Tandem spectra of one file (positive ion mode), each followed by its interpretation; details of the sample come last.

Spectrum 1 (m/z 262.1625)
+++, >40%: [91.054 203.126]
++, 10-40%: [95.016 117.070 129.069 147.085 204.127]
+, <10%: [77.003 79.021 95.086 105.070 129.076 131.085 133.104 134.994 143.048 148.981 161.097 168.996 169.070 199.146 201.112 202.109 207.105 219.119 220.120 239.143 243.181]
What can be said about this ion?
Fragments with one fitting formula: 129.069 C10H9+, 117.070 C9H9+, 91.054 C7H7+. Commonly read as 91.054 (benzyl or tropylium), though other structures fit. Observed at 8.4 min.

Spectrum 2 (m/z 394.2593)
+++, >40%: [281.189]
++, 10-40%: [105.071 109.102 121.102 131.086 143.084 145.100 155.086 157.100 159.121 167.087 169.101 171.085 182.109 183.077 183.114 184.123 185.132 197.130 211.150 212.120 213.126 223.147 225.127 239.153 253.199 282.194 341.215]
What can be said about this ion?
Main product ions: 281.189 C20H25O+, 155.086 C12H11+, 121.102 C9H13+. Best ion formula, uncertain: C22H36NO5+. Estimated probability 0.63. Observed at 8.4 min.
Possible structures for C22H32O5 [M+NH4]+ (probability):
C=C1C(=O)C23C(O)CC4C(C)(C)CCC(OC(C)=O)C4(C)C2CCC1C3O: 0.14
Melissoidesin n, C=C1C(=O)C23CC1CC(O)C2C1(C)CCC(O)C(C)(C)C1C(OC(C)=O)C3: 0.03
not listed: 0.83

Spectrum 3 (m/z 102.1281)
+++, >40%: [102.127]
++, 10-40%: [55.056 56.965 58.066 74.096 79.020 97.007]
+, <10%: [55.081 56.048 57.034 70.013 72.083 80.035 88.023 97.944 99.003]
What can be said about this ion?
Neutral losses: C2H4 to 74.096. Composition C6H16N+; not identified further. A better scan would help confirm this. Observed at 8.4 min.

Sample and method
Organism: Dictyotales
Acquired on: UHPLC-ESI-MS qTof
Study design: Metabolomic profiles of a worldwide collection of brown algae of the order Dictyotales were acquired to link chemistry to phylogeny and environment. Runs are individual algal specimens plus methanol blanks.
Preparation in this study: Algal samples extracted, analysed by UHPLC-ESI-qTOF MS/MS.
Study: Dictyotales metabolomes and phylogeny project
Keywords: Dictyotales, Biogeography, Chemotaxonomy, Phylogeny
